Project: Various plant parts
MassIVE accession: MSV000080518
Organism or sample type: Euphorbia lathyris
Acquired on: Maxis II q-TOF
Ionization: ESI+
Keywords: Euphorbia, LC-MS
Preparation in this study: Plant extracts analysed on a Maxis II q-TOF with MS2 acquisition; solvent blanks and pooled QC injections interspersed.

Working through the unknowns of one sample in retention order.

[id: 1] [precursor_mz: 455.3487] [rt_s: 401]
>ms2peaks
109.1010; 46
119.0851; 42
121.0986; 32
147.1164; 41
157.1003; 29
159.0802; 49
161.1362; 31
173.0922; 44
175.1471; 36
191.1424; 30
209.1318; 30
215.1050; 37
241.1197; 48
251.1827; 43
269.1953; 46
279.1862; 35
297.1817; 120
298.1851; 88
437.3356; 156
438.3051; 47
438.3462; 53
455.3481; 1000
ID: The ion is C30H47O3+.

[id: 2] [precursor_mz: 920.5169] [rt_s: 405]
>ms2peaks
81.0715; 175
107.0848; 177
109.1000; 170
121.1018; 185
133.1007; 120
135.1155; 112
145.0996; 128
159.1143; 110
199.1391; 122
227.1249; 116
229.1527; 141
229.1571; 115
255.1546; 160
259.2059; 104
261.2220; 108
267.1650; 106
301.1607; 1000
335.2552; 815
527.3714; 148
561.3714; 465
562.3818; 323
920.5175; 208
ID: By mass alone: 145.0996 C11H13+, 135.1155 C10H15+, 109.1000 C8H13+, 107.0848 C8H11+. Formula: undetermined. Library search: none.

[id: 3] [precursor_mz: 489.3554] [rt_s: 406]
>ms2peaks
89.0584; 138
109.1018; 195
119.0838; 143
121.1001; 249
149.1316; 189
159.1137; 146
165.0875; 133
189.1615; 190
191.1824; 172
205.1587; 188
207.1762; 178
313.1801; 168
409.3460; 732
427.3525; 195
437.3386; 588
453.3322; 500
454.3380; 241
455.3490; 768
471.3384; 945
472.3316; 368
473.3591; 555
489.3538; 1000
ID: Likely formula C30H48O5 ([M+H]+, ion C30H49O5+).

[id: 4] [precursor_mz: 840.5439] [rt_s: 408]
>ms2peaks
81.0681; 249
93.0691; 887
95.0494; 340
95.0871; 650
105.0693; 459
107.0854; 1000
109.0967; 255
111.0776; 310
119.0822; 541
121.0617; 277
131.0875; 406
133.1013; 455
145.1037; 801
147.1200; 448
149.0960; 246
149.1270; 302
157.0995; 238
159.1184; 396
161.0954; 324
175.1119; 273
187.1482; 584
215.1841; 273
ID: Tentative composition C45H78NO13+. Much of the strong signal is not assigned to this ion.

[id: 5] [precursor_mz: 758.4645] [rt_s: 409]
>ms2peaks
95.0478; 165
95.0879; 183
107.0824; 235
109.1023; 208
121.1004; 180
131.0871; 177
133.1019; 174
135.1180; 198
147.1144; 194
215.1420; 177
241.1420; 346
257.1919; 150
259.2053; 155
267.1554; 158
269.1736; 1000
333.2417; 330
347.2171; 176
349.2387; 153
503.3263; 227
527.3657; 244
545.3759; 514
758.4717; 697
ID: Formula: undetermined. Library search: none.

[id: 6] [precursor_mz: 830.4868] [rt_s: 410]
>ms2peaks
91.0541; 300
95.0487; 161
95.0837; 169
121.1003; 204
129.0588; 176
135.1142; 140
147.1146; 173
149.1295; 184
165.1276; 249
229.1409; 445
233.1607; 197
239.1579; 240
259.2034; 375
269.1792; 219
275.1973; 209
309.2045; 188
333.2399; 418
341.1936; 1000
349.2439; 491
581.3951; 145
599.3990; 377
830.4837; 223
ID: By mass alone: 91.0541 C7H7+. Commonly read as 91.0541 (benzyl or tropylium), though other structures fit. Formula: undetermined. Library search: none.

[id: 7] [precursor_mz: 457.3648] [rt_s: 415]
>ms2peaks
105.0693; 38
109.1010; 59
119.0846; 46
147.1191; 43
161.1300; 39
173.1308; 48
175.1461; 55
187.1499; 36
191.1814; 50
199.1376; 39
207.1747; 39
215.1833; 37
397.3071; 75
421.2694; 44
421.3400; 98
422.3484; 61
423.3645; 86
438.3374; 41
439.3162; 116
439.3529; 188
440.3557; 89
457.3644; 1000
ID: The ion is C30H49O3+.

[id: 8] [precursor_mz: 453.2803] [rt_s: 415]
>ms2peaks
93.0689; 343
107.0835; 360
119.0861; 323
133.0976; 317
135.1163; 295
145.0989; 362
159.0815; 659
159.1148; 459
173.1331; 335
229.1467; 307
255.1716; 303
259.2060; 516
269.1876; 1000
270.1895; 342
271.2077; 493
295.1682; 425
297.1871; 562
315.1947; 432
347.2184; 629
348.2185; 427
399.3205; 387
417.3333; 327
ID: By mass alone: 135.1163 C10H15+, 93.0689 C7H9+. Formula: undetermined. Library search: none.

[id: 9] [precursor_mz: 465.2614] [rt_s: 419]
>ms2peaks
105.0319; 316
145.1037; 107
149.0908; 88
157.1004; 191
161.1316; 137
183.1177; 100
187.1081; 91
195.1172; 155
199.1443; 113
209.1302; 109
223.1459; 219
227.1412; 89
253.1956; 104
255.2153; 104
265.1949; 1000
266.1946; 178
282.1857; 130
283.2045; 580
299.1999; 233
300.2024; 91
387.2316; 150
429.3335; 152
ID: Tentative composition C29H37O5+.
Fragment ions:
  m/z 387.2316 C27H31O2+ (loss of C2H6O3)
  m/z 299.1999 C20H27O2+
  m/z 283.2045 C20H27O+
  m/z 265.1949 C20H25+
  m/z 227.1412 C16H19O+
  m/z 223.1459 C17H19+
  m/z 209.1302 C16H17+
  m/z 157.1004 C12H13+
  m/z 105.0319 C7H5O+

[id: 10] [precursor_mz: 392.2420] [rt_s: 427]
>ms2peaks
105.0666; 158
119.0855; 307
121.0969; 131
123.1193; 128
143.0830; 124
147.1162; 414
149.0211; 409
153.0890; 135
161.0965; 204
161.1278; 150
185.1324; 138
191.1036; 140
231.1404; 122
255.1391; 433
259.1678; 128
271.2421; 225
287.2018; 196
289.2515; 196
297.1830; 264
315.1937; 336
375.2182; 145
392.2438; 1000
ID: Tentative composition C22H34NO5+. A better scan would help confirm this.

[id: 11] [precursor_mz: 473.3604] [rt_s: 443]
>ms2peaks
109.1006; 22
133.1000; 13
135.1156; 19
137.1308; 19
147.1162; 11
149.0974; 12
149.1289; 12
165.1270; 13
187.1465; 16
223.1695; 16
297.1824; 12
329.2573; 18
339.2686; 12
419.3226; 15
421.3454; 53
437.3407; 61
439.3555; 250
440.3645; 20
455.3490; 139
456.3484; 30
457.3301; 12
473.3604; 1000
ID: The ion is C30H49O4+.

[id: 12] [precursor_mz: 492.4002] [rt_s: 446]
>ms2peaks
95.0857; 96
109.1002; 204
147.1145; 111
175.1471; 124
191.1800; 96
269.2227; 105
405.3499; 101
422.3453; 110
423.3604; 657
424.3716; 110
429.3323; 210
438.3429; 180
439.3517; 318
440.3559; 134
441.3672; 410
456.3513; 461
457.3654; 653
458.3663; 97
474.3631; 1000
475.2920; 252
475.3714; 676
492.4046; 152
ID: The ion is C30H54NO4+. A better scan would help confirm this.

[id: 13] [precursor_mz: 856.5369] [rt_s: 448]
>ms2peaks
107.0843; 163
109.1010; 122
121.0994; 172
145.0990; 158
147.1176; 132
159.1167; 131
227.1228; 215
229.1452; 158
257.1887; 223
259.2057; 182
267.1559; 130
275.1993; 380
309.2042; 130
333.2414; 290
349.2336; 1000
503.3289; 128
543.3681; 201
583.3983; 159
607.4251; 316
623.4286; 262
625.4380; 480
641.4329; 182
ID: By mass alone: 159.1167 C12H15+, 109.1010 C8H13+, 107.0843 C8H11+. Formula: undetermined. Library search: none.

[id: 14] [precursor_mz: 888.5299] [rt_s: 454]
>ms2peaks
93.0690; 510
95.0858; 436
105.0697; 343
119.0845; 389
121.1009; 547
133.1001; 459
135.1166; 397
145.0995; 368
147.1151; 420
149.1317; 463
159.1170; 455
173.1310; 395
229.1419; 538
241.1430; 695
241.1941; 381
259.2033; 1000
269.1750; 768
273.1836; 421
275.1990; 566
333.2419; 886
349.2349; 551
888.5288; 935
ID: By mass alone: 173.1310 C13H17+, 159.1170 C12H15+, 135.1166 C10H15+, 119.0845 C9H11+, 105.0697 C8H9+, 95.0858 C7H11+, 93.0690 C7H9+. Formula: undetermined. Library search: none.

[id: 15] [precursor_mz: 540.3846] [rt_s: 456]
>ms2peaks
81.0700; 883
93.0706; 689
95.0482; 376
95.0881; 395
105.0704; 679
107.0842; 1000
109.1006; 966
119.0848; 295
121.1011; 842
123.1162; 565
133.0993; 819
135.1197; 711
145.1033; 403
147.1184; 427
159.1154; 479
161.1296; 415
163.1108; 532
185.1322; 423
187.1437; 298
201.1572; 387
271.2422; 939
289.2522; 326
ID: Tentative composition C30H54NO7+. A better scan would help confirm this.
Fragment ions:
  m/z 289.2522 C20H33O+
  m/z 271.2422 C20H31+
  m/z 185.1322 C14H17+
  m/z 163.1108 C11H15O+
  m/z 159.1154 C12H15+
  m/z 123.1162 C9H15+
  m/z 119.0848 C9H11+
  m/z 109.1006 C8H13+
  m/z 107.0842 C8H11+
  m/z 95.0482 C6H7O+
  m/z 81.0700 C6H9+

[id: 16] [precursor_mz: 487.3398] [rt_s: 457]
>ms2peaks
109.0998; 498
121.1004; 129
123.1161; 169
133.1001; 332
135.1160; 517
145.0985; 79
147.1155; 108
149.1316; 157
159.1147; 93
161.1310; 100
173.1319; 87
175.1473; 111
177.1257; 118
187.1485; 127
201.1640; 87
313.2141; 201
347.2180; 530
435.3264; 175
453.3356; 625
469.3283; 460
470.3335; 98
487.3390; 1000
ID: The ion is C30H47O5+.
Fragment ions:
  m/z 487.3390 precursor
  m/z 469.3283 C30H45O4+ (loss of H2O)
  m/z 347.2180 C21H31O4+
  m/z 313.2141 C21H29O2+
  m/z 177.1257 C12H17O+
  m/z 175.1473 C13H19+
  m/z 173.1319 C13H17+
  m/z 147.1155 C11H15+
  m/z 135.1160 C10H15+
  m/z 123.1161 C9H15+
  m/z 109.0998 C8H13+

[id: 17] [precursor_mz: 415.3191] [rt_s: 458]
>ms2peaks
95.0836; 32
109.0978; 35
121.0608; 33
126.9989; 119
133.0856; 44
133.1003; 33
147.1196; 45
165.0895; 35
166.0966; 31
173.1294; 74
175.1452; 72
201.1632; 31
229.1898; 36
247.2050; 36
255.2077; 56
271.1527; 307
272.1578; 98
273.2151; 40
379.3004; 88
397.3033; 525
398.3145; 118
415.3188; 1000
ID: The ion is C27H43O3+.

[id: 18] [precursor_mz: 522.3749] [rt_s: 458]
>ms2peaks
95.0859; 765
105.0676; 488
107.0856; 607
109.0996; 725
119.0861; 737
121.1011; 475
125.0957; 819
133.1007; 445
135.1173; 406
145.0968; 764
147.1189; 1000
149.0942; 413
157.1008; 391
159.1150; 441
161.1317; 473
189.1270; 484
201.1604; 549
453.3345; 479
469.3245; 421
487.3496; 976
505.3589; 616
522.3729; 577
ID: Tentative composition C30H52NO6+.

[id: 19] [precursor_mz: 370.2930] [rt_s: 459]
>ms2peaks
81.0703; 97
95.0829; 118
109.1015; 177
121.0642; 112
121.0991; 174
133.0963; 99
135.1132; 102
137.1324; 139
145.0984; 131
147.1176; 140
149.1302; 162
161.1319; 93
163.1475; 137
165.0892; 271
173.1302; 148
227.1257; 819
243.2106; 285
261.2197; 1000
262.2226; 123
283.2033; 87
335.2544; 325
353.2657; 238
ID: Likely formula C21H36O4 ([M+NH4]+, ion C21H40NO4+).
Fragment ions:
  m/z 353.2657 C21H37O4+ (loss of NH3)
  m/z 335.2544 C21H35O3+ (loss of H2O + NH3)
  m/z 261.2197 C18H29O+
  m/z 243.2106 C18H27+
  m/z 227.1257 C12H19O4+
  m/z 165.0892 C10H13O2+
  m/z 163.1475 C12H19+
  m/z 137.1324 C10H17+
  m/z 121.0642 C8H9O+
  m/z 109.1015 C8H13+
  m/z 81.0703 C6H9+

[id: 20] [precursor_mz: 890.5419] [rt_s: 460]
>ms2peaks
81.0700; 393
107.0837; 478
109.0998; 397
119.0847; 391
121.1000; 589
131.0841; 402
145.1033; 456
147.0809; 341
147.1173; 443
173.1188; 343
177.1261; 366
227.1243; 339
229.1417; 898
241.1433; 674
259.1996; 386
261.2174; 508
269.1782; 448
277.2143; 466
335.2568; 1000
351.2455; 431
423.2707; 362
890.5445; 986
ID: Tentative composition C45H80NO16+.
Fragment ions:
  m/z 890.5445 precursor
  m/z 423.2707 C24H39O6+
  m/z 335.2568 C21H35O3+
  m/z 277.2143 C18H29O2+
  m/z 241.1433 C13H21O4+
  m/z 229.1417 C12H21O4+
  m/z 177.1261 C12H17O+
  m/z 173.1188 C12H15N+•
  m/z 131.0841 C10H11+
  m/z 119.0847 C9H11+
  m/z 109.0998 C8H13+
  m/z 81.0700 C6H9+

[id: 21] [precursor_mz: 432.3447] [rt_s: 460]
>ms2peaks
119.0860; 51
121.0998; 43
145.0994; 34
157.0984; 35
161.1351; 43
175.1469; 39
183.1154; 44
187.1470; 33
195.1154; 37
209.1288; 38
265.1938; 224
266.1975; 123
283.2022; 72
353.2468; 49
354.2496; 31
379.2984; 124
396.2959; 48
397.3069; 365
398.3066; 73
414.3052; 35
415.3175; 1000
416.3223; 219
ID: Likely formula C27H42O3 ([M+NH4]+, ion C27H46NO3+). A better scan would help confirm this.
Fragment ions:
  m/z 415.3175 C27H43O3+ (loss of NH3)
  m/z 397.3069 C27H41O2+ (loss of H2O + NH3)
  m/z 379.2984 C27H39O+ (loss of 2 H2O + NH3)
  m/z 183.1154 C14H15+

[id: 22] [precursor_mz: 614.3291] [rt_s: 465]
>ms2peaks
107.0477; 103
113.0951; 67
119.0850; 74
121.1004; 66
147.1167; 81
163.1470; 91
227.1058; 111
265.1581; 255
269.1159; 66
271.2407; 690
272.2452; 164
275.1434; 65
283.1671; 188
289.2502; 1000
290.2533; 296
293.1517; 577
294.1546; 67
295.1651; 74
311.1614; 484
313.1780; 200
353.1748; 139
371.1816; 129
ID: Tentative composition C34H48NO9+.
Fragment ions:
  m/z 371.1816 C22H27O5+
  m/z 353.1748 C22H25O4+
  m/z 313.1780 C20H25O3+
  m/z 311.1614 C20H23O3+
  m/z 293.1517 C20H21O2+
  m/z 289.2502 C20H33O+
  m/z 283.1671 C19H23O2+
  m/z 271.2407 C20H31+
  m/z 269.1159 C17H17O3+
  m/z 265.1581 C19H21O+
  m/z 227.1058 C15H15O2+
  m/z 163.1470 C12H19+
  m/z 147.1167 C11H15+
  m/z 119.0850 C9H11+
  m/z 113.0951 C7H13O+
  m/z 107.0477 C7H7O+
